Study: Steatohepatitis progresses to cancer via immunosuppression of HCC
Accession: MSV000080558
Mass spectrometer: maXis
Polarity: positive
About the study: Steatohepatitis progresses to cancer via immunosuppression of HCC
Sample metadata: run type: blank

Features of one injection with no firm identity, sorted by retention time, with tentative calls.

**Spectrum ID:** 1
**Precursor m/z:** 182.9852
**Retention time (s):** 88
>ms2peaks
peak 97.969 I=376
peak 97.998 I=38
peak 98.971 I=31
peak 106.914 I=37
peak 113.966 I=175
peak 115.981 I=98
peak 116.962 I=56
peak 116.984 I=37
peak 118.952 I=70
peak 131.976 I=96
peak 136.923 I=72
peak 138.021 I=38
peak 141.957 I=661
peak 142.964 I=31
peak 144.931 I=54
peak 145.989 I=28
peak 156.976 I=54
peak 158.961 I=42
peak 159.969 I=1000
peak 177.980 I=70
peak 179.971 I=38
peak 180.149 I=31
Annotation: Likely inorganic or metal-containing ion. Estimated probability 0.80.

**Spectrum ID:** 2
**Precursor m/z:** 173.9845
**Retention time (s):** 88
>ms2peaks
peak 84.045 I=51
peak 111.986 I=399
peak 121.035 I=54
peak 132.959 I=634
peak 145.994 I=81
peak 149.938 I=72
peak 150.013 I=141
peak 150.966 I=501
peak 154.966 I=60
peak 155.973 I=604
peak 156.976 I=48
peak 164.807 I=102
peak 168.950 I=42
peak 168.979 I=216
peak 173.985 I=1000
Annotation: Likely inorganic or metal-containing ion. Estimated probability 0.80.

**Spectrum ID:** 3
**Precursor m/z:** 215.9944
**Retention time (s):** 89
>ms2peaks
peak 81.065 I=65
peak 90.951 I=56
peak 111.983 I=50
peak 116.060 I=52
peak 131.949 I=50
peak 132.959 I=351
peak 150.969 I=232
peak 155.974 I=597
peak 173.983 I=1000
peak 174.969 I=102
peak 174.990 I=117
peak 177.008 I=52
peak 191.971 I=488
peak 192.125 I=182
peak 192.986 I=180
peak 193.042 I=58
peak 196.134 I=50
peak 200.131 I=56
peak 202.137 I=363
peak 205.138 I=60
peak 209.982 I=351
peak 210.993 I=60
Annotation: Best ion formula, uncertain: C5H7NNaO5S+. Estimated probability 0.51.
Fragment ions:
- 111.983 = C2H3NNaOS+ (loss of C3H4O4)
- 132.959 = C3HO4S+ (loss of C2H6NNaO)
- 173.983 = C3H5NNaO4S+ (loss of C2H2O)
- 174.969 = C5H3O5S+ (loss of H4NNa)

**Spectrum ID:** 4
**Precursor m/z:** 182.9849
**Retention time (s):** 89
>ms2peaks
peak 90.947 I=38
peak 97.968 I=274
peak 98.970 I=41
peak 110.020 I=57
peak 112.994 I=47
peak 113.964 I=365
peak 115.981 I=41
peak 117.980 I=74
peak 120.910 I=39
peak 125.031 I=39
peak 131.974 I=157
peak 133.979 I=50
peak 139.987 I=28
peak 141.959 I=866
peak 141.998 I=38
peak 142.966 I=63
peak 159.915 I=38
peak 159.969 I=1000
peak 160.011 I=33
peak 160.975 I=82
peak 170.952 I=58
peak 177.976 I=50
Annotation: Likely inorganic or metal-containing ion. Estimated probability 0.80.

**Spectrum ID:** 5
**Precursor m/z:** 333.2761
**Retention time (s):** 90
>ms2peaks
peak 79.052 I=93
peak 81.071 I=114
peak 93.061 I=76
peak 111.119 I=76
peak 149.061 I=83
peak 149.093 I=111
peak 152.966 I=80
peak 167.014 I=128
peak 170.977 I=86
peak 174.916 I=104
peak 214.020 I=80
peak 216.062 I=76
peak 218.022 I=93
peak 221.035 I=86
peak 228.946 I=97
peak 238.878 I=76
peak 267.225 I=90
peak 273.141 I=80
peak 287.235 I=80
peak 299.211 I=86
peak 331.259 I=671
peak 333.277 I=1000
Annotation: Composition C20H38NaO2+; not identified further. This ion alone may not settle the call.

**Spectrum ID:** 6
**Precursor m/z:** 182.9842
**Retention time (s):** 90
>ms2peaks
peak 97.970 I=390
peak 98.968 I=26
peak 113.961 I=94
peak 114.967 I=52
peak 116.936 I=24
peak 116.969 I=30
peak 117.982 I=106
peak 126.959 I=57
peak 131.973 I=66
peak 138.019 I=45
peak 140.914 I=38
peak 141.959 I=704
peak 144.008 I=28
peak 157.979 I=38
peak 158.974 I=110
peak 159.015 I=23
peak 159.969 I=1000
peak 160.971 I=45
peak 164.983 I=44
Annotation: Likely inorganic or metal-containing ion. Estimated probability 0.80.

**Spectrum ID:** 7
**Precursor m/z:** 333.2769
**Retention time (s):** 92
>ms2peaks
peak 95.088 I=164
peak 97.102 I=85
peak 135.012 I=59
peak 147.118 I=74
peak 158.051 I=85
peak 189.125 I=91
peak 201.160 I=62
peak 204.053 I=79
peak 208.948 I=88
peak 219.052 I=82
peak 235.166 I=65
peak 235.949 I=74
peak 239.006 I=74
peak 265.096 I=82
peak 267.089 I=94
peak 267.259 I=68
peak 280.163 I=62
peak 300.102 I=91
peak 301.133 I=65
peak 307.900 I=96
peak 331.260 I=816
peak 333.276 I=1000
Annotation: Composition C20H38NaO2+; not identified further. This ion alone may not settle the call.

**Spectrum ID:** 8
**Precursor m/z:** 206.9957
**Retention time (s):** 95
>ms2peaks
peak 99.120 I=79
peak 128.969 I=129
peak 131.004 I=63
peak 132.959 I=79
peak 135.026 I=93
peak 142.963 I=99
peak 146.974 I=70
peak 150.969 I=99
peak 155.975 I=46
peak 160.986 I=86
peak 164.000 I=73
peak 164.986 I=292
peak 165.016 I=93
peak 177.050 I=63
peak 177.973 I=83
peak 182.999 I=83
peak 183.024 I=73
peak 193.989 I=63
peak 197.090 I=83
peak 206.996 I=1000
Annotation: Losses from the precursor: C2H2O to 164.986, C2H4O2 to 146.974.

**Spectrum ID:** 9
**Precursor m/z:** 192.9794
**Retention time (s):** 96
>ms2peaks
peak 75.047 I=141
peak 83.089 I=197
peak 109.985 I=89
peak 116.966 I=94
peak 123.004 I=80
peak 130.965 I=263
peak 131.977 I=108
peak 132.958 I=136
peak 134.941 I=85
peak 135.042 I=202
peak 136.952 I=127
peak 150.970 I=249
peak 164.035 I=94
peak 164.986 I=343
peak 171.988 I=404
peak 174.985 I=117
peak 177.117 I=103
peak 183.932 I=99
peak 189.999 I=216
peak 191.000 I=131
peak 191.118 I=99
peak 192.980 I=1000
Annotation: Losses from the precursor: CO to 164.986, C2H4O2 to 132.958.

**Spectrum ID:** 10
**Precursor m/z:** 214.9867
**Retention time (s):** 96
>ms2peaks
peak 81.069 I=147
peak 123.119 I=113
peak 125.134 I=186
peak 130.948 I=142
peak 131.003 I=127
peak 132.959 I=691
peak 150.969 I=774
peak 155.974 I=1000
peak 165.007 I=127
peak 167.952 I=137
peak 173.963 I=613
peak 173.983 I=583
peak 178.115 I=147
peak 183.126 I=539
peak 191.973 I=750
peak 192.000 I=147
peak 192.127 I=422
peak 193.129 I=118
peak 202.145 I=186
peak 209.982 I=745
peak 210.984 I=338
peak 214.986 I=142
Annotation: Likely inorganic or metal-containing ion. This scan alone may not settle the call. Estimated probability 0.78.

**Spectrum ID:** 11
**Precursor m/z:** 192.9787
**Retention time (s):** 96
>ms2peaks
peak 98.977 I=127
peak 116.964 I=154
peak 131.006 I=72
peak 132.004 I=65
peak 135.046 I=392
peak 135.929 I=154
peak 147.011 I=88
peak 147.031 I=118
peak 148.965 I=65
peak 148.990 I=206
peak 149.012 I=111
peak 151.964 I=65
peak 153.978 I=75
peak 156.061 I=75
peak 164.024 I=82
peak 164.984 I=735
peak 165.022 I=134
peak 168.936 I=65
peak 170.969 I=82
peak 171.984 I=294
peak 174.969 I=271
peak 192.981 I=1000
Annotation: Losses from the precursor: H2O to 174.969, CO to 164.984.

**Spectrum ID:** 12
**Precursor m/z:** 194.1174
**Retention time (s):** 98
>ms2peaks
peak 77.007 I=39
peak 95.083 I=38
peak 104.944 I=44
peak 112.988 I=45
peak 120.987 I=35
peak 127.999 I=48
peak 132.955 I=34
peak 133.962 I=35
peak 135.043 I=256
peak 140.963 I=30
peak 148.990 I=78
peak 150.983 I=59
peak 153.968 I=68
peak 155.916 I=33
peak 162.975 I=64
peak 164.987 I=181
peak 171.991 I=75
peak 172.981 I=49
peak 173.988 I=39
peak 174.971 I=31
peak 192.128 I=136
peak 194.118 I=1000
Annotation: Best ion formula, uncertain: C11H16NO2+.

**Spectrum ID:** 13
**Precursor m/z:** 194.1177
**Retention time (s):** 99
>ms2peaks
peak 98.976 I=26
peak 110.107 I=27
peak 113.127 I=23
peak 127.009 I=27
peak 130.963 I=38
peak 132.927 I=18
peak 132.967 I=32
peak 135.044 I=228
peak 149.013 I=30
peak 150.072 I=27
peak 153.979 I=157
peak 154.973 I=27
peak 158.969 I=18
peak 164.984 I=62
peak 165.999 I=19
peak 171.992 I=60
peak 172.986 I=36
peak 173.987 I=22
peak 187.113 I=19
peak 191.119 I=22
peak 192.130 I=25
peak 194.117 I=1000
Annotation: Best ion formula, uncertain: C11H16NO2+.

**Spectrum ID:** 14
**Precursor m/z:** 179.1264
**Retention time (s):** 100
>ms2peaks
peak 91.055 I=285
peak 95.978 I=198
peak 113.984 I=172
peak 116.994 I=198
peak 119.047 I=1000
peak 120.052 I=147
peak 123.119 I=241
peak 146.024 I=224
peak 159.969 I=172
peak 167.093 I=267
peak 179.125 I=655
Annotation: Best ion formula, uncertain: C11H16NO+. The selected precursor is its M+1 isotope peak.

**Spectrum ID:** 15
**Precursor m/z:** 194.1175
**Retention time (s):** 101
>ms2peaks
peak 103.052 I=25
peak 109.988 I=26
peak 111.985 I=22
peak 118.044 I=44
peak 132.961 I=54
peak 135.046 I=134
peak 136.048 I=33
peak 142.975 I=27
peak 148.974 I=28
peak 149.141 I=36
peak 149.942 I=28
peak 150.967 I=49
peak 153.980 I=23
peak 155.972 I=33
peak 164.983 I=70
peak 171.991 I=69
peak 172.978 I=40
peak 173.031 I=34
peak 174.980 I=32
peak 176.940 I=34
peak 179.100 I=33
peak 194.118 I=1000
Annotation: Best ion formula, uncertain: C11H16NO2+.

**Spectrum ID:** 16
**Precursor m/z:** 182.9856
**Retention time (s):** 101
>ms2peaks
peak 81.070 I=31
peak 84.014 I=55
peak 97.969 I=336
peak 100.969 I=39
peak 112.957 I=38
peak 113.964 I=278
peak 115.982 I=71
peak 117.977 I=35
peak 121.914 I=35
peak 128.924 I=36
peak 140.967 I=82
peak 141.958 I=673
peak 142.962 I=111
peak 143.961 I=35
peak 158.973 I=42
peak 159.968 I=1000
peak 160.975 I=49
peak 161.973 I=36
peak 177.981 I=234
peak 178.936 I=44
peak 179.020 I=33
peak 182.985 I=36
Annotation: Likely inorganic or metal-containing ion. Estimated probability 0.80.

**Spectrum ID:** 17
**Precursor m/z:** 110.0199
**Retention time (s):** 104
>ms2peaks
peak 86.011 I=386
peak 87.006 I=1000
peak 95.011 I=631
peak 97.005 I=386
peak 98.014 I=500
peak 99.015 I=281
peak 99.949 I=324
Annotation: Reads as magnesium adduct ion (MgC2H7O2Na+). This scan alone may not settle the call. Estimated probability 0.80.

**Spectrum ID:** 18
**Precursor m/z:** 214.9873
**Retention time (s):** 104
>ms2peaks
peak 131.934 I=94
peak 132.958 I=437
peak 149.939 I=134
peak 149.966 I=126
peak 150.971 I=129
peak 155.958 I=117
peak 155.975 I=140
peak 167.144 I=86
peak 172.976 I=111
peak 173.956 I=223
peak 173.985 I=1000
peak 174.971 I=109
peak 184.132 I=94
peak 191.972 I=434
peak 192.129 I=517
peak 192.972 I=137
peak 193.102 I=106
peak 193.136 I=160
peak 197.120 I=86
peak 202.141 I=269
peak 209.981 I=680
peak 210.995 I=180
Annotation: Likely inorganic or metal-containing ion. This scan alone may not settle the call. Estimated probability 0.78.

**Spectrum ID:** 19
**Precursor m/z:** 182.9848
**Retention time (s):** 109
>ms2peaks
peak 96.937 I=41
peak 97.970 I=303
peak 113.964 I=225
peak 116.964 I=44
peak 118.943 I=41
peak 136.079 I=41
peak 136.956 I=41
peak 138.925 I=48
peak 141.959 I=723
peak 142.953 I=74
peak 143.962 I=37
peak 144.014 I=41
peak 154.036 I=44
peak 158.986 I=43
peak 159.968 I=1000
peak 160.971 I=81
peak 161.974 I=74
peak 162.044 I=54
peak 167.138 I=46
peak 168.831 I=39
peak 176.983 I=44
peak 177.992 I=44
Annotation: Likely inorganic or metal-containing ion. Estimated probability 0.80.

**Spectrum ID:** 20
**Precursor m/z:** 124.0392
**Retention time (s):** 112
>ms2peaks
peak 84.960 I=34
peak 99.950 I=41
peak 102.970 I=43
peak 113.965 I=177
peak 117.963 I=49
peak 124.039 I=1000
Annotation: Best ion formula, uncertain: C6H6NO2+. This scan alone may not settle the call.

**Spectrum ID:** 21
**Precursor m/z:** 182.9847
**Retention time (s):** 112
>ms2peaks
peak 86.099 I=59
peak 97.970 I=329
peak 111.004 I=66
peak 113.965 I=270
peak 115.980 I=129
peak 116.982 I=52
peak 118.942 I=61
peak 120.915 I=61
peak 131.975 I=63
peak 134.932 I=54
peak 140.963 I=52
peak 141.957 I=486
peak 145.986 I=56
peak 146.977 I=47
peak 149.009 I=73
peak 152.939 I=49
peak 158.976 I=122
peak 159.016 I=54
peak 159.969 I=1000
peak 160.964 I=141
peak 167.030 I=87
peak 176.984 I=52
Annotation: Likely inorganic or metal-containing ion. Estimated probability 0.80.

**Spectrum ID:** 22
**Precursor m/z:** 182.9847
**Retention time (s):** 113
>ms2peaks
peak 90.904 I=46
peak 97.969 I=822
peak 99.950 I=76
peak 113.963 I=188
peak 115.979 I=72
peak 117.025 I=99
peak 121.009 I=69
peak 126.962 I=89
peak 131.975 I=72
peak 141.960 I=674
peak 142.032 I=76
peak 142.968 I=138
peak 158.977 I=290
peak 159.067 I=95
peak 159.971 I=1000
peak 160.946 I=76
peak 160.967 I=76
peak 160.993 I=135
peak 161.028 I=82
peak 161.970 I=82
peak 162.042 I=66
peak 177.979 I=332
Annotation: Likely inorganic or metal-containing ion. Estimated probability 0.80.
